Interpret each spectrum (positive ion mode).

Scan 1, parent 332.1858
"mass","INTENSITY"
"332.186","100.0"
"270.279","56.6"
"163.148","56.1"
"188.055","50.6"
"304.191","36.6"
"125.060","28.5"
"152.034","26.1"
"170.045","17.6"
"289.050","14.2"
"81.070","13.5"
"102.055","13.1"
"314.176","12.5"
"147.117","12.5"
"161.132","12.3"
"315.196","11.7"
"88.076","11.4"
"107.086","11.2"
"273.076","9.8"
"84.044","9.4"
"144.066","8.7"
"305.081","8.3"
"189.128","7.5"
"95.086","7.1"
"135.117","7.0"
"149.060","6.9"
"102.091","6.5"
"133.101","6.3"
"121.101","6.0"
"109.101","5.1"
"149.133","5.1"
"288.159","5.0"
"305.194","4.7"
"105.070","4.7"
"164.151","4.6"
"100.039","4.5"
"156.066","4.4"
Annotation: Ion formula C19H26NO4+; adduct and structure open. Confidence 1.00. RT 336 s.
Peaks:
- 332.186 = C19H26NO4+ precursor
- 314.176 = C19H24NO3+ (loss of H2O)
- 304.191 = C18H26NO3+ (loss of CO)
- 288.159 = C17H22NO3+ (loss of C2H4O)
- 189.128 = C13H17O+
- 170.045 = C7H8NO4+
- 163.148 = C12H19+
- 161.132 = C12H17+
- 156.066 = C7H10NO3+
- 152.034 = C7H6NO3+
- 149.133 = C11H17+
- 149.060 = C9H9O2+
- 147.117 = C11H15+
- 144.066 = C6H10NO3+
- 135.117 = C10H15+
- 133.101 = C10H13+
- 125.060 = C7H9O2+
- 121.101 = C9H13+
- 109.101 = C8H13+
- 107.086 = C8H11+
- 105.070 = C8H9+
- 102.091 = C5H12NO+
- 102.055 = C4H8NO2+
- 100.039 = C4H6NO2+
- 95.086 = C7H11+
- 88.076 = C4H10NO+
- 84.044 = C4H6NO+
- 81.070 = C6H9+

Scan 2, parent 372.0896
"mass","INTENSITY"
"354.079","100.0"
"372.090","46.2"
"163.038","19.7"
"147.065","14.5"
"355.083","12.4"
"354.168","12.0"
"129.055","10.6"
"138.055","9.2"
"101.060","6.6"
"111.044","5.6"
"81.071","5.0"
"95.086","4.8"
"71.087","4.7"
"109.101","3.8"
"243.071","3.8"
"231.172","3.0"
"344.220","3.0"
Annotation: Neutral losses: H2O to 354.079. Ranked ion formulas (unconfirmed): C13H19NNaO10+ 0.60; C19H18NO5S+ 0.36. If right, neutral C13H19NO10, [M+Na]+. Assuming C13H19NNaO10+: fragment formulas: 354.079 C13H17NNaO9+, 163.038 C9H7O3+, 147.065 C6H11O4+, 138.055 C7H8NO2+, 129.055 C6H9O3+, 111.044 C6H7O2+, 101.060 C5H9O2+, 95.086 C7H11+, 71.087 C5H11+. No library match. RT 337 s.

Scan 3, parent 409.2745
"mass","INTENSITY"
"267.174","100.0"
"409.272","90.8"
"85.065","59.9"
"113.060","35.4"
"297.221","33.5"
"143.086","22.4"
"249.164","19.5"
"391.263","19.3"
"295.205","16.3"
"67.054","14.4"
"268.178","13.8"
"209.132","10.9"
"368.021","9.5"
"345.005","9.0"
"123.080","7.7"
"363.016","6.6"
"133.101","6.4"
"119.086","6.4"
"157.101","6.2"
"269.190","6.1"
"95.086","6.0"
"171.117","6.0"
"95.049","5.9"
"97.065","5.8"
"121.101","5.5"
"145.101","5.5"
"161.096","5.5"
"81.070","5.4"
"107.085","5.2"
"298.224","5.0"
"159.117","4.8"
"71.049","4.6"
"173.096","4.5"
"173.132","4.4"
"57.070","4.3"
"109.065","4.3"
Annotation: Tentative composition C27H37O3+. Confidence 0.55. RT 337 s.
Peaks:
- 409.272 = C27H37O3+ precursor
- 391.263 = C27H35O2+ (loss of H2O)
- 297.221 = C21H29O+
- 295.205 = C21H27O+
- 269.190 = C19H25O+
- 267.174 = C19H23O+
- 249.164 = C19H21+
- 209.132 = C16H17+
- 173.132 = C13H17+
- 173.096 = C12H13O+
- 171.117 = C13H15+
- 161.096 = C11H13O+
- 159.117 = C12H15+
- 157.101 = C12H13+
- 145.101 = C11H13+
- 143.086 = C11H11+
- 133.101 = C10H13+
- 123.080 = C8H11O+
- 121.101 = C9H13+
- 119.086 = C9H11+
- 113.060 = C6H9O2+
- 109.065 = C7H9O+
- 107.085 = C8H11+
- 97.065 = C6H9O+
- 95.086 = C7H11+
- 95.049 = C6H7O+
- 85.065 = C5H9O+
- 81.070 = C6H9+
- 71.049 = C4H7O+
- 67.054 = C5H7+
- 57.070 = C4H9+

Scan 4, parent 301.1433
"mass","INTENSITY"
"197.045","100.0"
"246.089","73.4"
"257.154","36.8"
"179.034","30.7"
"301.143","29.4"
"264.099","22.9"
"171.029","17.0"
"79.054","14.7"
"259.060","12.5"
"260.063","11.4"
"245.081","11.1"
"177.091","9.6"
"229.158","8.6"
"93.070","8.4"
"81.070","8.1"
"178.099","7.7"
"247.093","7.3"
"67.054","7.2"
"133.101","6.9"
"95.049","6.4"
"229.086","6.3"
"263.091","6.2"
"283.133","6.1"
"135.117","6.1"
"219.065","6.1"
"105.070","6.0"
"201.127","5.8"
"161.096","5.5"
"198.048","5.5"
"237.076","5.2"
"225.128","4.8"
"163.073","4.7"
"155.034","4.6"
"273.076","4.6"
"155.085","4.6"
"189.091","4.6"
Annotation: Tentative composition C18H21O4+. Confidence 0.78. RT 337 s.
Peaks:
- 301.143 = C18H21O4+ precursor
- 283.133 = C18H19O3+ (loss of H2O)
- 257.154 = C17H21O2+ (loss of CO2)
- 246.089 = C14H14O4+•
- 245.081 = C14H13O4+ (loss of C4H8)
- 229.158 = C16H21O+ (loss of C2O3)
- 229.086 = C14H13O3+ (loss of C4H8O)
- 225.128 = C16H17O+ (loss of C2H4O3)
- 219.065 = C12H11O4+ (loss of C6H10)
- 201.127 = C14H17O+
- 189.091 = C12H13O2+
- 179.034 = C9H7O4+
- 177.091 = C11H13O2+
- 161.096 = C11H13O+
- 155.085 = C12H11+
- 155.034 = C7H7O4+
- 135.117 = C10H15+
- 133.101 = C10H13+
- 105.070 = C8H9+
- 95.049 = C6H7O+
- 93.070 = C7H9+
- 81.070 = C6H9+
- 79.054 = C6H7+
- 67.054 = C5H7+

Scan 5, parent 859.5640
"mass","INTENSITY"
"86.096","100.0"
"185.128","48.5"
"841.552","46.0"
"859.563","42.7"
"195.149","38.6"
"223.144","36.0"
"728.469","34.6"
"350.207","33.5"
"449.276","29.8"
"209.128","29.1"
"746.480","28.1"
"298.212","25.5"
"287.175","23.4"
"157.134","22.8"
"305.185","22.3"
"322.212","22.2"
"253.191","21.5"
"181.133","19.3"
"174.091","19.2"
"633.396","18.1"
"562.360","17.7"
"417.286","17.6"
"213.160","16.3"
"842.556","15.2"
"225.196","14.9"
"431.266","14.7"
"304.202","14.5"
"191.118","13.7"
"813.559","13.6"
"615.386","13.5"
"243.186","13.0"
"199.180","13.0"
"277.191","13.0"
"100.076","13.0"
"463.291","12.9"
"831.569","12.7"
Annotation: Neutral losses: H2O to 841.552, CO to 831.569, CH2O2 to 813.559. By mass alone: 157.134 C8H17N2O+, 100.076 C5H10NO+, 86.096 C5H12N+. Formula: undetermined. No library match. RT 338 s.

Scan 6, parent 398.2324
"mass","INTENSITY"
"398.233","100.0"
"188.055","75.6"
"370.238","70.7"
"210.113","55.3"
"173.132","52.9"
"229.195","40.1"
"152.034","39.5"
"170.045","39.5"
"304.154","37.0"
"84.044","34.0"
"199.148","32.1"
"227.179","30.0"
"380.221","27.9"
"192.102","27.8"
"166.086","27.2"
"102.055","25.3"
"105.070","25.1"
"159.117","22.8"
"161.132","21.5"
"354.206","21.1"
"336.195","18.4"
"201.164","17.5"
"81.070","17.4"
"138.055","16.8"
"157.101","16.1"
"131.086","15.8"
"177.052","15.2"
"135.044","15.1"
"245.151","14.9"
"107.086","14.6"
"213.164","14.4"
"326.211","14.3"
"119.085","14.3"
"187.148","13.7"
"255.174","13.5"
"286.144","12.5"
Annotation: C24H32NO4+; most likely C24H31NO4 as [M+H]+. No structure assigned. Confidence 0.95. RT 338 s.
Candidates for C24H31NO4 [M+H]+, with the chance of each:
- 0.10 Altercrasin E, CC=CC1C=C2C=CC3CC(C)CCC3C2(C)C(=O)C12C(=O)NC(C(C)O)C2=O
- 0.10 CC=CC=CC1C=CC2CC(C)C=CC2C1(C)C(O)=C1C(=O)NC(C(C)O)C1=O (in silico)
- 0.80 other
Peaks:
- 398.233 = C24H32NO4+ precursor
- 380.221 = C24H30NO3+ (loss of H2O)
- 370.238 = C23H32NO3+ (loss of CO)
- 354.206 = C22H28NO3+ (loss of C2H4O)
- 336.195 = C22H26NO2+ (loss of C2H6O2)
- 326.211 = C21H28NO2+ (loss of C3H4O2)
- 304.154 = C17H22NO4+ (loss of C7H10)
- 286.144 = C17H20NO3+
- 255.174 = C18H23O+
- 229.195 = C17H25+
- 227.179 = C17H23+
- 213.164 = C16H21+
- 210.113 = C11H16NO3+
- 201.164 = C15H21+
- 199.148 = C15H19+
- 192.102 = C11H14NO2+
- 187.148 = C14H19+
- 173.132 = C13H17+
- 170.045 = C7H8NO4+
- 166.086 = C9H12NO2+
- 161.132 = C12H17+
- 159.117 = C12H15+
- 157.101 = C12H13+
- 152.034 = C7H6NO3+
- 138.055 = C7H8NO2+
- 135.044 = C8H7O2+
- 131.086 = C10H11+
- 119.085 = C9H11+
- 107.086 = C8H11+
- 105.070 = C8H9+
- 102.055 = C4H8NO2+
- 84.044 = C4H6NO+
- 81.070 = C6H9+

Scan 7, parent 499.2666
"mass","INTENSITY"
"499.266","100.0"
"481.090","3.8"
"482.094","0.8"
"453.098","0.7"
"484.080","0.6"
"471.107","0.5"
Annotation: Tentative composition C27H40NaO7+. This scan alone may not settle the call. RT 339 s.

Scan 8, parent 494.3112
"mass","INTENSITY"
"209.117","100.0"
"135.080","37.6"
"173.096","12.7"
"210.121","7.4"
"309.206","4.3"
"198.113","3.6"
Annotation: [M+NH4]+ of C27H40O7, probably CCCCOCCOCC(O)COc1ccc(C(C)(C)c2ccc(OCC(O)CO)cc2)cc1. Confidence 0.78. RT 339 s.
Candidates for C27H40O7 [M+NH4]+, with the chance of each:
- 0.78 CCCCOCCOCC(O)COc1ccc(C(C)(C)c2ccc(OCC(O)CO)cc2)cc1
- 0.22 other
Peaks:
- 309.206 = C18H29O4+
- 209.117 = C12H17O3+ (*C(C)(C)c1ccc(OCC(O)CO)cc1)
- 173.096 = C12H13O+
- 135.080 = C9H11O+

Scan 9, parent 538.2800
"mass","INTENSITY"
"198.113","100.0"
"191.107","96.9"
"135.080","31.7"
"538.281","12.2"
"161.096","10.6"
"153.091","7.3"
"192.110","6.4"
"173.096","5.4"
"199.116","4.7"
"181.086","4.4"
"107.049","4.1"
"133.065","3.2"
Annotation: Ranked ion formulas (unconfirmed): C31H40NO7+ 0.87. Assuming C31H40NO7+: fragments: 198.113 C10H16NO3+, 191.107 C12H15O2+, 181.086 C10H13O3+, 173.096 C12H13O+, 161.096 C11H13O+, 153.091 C9H13O2+, 135.080 C9H11O+, 107.049 C7H7O+. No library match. RT 339 s.

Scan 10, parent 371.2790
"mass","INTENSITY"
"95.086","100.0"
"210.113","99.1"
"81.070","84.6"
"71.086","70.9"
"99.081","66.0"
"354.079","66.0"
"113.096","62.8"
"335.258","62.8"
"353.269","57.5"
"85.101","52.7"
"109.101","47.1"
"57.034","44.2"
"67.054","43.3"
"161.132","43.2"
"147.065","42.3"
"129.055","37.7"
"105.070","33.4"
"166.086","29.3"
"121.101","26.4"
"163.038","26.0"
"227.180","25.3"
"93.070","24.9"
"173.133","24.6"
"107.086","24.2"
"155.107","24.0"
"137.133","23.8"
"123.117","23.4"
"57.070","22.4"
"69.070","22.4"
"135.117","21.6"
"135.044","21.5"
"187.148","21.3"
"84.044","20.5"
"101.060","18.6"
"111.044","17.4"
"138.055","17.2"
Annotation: C21H39O5+; most likely C21H38O5 as [M+H]+. No structure assigned. Confidence 0.76. RT 339 s.
Peaks:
- 353.269 = C21H37O4+ (loss of H2O)
- 335.258 = C21H35O3+ (loss of 2 H2O)
- 187.148 = C14H19+
- 173.133 = C13H17+
- 161.132 = C12H17+
- 155.107 = C9H15O2+
- 147.065 = C6H11O4+
- 137.133 = C10H17+
- 135.117 = C10H15+
- 135.044 = C8H7O2+
- 129.055 = C6H9O3+
- 123.117 = C9H15+
- 121.101 = C9H13+
- 113.096 = C7H13O+
- 111.044 = C6H7O2+
- 109.101 = C8H13+
- 107.086 = C8H11+
- 105.070 = C8H9+
- 101.060 = C5H9O2+
- 99.081 = C6H11O+
- 95.086 = C7H11+
- 93.070 = C7H9+
- 85.101 = C6H13+
- 81.070 = C6H9+
- 71.086 = C5H11+
- 69.070 = C5H9+
- 67.054 = C5H7+
- 57.070 = C4H9+
- 57.034 = C3H5O+

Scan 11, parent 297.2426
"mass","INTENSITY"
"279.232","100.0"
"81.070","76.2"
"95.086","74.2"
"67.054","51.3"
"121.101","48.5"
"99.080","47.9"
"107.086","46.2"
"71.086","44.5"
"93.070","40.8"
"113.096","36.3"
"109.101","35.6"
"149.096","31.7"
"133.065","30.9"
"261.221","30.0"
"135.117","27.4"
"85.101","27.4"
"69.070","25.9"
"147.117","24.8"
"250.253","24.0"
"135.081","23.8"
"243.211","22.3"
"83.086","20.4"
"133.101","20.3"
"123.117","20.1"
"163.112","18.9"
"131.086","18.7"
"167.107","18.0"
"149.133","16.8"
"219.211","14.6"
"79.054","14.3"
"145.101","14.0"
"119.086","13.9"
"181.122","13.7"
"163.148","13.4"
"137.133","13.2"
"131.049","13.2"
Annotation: A weak lead: FA 18:1;O2, C18H34O4, [M+H-H2O]+. Confidence 0.53. RT 343 s.
Peaks:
- 279.232 = C18H31O2+ (loss of H2O)
- 261.221 = C18H29O+ (loss of 2 H2O)
- 243.211 = C18H27+ (loss of 3 H2O)
- 219.211 = C16H27+ (loss of C2H6O3)
- 181.122 = C11H17O2+
- 167.107 = C10H15O2+
- 163.148 = C12H19+
- 163.112 = C11H15O+
- 149.133 = C11H17+
- 149.096 = C10H13O+
- 147.117 = C11H15+
- 145.101 = C11H13+
- 137.133 = C10H17+
- 135.117 = C10H15+
- 135.081 = C9H11O+
- 133.101 = C10H13+
- 133.065 = C9H9O+
- 131.086 = C10H11+
- 123.117 = C9H15+
- 121.101 = C9H13+
- 119.086 = C9H11+
- 113.096 = C7H13O+
- 109.101 = C8H13+
- 107.086 = C8H11+
- 99.080 = C6H11O+
- 95.086 = C7H11+
- 93.070 = C7H9+
- 85.101 = C6H13+
- 83.086 = C6H11+
- 81.070 = C6H9+
- 79.054 = C6H7+
- 71.086 = C5H11+
- 69.070 = C5H9+
- 67.054 = C5H7+

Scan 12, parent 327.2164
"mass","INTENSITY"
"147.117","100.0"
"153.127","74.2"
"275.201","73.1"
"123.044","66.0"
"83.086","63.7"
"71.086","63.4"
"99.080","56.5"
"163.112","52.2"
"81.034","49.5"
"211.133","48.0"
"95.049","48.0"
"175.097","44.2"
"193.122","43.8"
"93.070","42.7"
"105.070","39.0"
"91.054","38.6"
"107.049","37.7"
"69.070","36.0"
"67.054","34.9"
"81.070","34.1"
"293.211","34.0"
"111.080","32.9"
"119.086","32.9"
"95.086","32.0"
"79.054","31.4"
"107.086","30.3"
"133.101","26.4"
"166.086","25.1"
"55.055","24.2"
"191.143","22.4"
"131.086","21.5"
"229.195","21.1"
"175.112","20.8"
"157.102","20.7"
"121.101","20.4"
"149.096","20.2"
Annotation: Tentative composition C18H31O5+. Confidence 0.81. RT 343 s.
Peaks:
- 229.195 = C17H25+ (loss of CH6O5)
- 211.133 = C12H19O3+
- 193.122 = C12H17O2+
- 191.143 = C13H19O+
- 175.112 = C12H15O+
- 175.097 = C8H15O4+
- 163.112 = C11H15O+
- 157.102 = C12H13+
- 153.127 = C10H17O+
- 149.096 = C10H13O+
- 147.117 = C11H15+
- 133.101 = C10H13+
- 131.086 = C10H11+
- 123.044 = C7H7O2+
- 121.101 = C9H13+
- 119.086 = C9H11+
- 111.080 = C7H11O+
- 107.086 = C8H11+
- 107.049 = C7H7O+
- 105.070 = C8H9+
- 99.080 = C6H11O+
- 95.086 = C7H11+
- 95.049 = C6H7O+
- 93.070 = C7H9+
- 91.054 = C7H7+
- 83.086 = C6H11+
- 81.070 = C6H9+
- 81.034 = C5H5O+
- 79.054 = C6H7+
- 71.086 = C5H11+
- 69.070 = C5H9+
- 67.054 = C5H7+
- 55.055 = C4H7+

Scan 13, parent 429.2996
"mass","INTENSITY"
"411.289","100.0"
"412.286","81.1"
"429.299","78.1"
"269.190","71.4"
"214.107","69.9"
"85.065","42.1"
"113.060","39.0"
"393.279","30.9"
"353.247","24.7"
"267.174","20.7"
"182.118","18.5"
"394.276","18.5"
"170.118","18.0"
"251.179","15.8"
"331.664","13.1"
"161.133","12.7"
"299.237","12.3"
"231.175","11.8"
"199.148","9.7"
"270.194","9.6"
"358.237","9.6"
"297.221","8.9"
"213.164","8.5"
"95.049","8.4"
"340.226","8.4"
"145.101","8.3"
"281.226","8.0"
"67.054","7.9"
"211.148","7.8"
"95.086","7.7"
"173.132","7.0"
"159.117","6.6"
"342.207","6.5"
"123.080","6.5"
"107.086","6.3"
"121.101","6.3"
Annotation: C27H41O4+; most likely C27H40O4 as [M+H]+. No structure assigned. Class: Steroids and steroid derivatives. Confidence 0.79. RT 344 s.
Peaks:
- 429.299 = C27H41O4+ precursor
- 411.289 = C27H39O3+ (loss of H2O)
- 393.279 = C27H37O2+ (loss of 2 H2O)
- 353.247 = C24H33O2+ (loss of C3H8O2)
- 299.237 = C21H31O+
- 297.221 = C21H29O+
- 281.226 = C21H29+
- 269.190 = C19H25O+
- 267.174 = C19H23O+
- 251.179 = C19H23+
- 231.175 = C16H23O+
- 213.164 = C16H21+
- 211.148 = C16H19+
- 199.148 = C15H19+
- 173.132 = C13H17+
- 161.133 = C12H17+
- 159.117 = C12H15+
- 145.101 = C11H13+
- 123.080 = C8H11O+
- 121.101 = C9H13+
- 113.060 = C6H9O2+
- 107.086 = C8H11+
- 95.086 = C7H11+
- 95.049 = C6H7O+
- 85.065 = C5H9O+
- 67.054 = C5H7+

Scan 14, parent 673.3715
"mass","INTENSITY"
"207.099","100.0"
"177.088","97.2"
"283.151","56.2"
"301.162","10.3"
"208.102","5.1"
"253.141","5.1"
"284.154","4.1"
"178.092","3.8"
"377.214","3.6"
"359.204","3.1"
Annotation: Ranked ion formulas (unconfirmed): C39H54NaO8+ 0.29. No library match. RT 345 s.

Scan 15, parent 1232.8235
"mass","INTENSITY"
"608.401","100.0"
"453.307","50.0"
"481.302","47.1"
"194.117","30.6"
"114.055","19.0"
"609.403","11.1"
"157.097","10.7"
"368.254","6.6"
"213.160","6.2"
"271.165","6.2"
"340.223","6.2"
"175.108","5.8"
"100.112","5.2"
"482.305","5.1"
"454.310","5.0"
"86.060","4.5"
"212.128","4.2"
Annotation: C62H110N11O14+; most likely C31H53N5O7 as [2M+NH4]+. No structure assigned. This ion alone may not settle the call. Confidence 0.92. RT 346 s.
Peaks:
- 368.254 = C19H34N3O4+
- 340.223 = C17H30N3O4+
- 271.165 = C13H23N2O4+
- 213.160 = C11H21N2O2+
- 212.128 = C11H18NO3+
- 194.117 = C11H16NO2+
- 175.108 = C7H15N2O3+
- 157.097 = C7H13N2O2+
- 114.055 = C5H8NO2+
- 100.112 = C6H14N+
- 86.060 = C4H8NO+

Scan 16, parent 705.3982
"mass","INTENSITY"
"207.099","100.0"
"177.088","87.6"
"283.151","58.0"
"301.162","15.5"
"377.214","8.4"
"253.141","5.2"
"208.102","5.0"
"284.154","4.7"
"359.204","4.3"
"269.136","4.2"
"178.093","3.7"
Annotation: Ranked ion formulas (unconfirmed): C40H58NaO9+ 0.34. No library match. RT 346 s.

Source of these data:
Organism: Alternaria
Mass spectrometer: Q Exactive
Study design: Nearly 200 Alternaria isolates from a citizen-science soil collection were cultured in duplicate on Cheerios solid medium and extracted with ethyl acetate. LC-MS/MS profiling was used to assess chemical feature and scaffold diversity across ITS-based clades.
Material: fungal culture extract
Time: 3 weeks
Method: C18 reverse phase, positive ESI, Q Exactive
Extract: ethyl acetate
Title: Chemical and Genetic Fungal Diversity
Keywords: LCMS, ALTERNARIA
Accession: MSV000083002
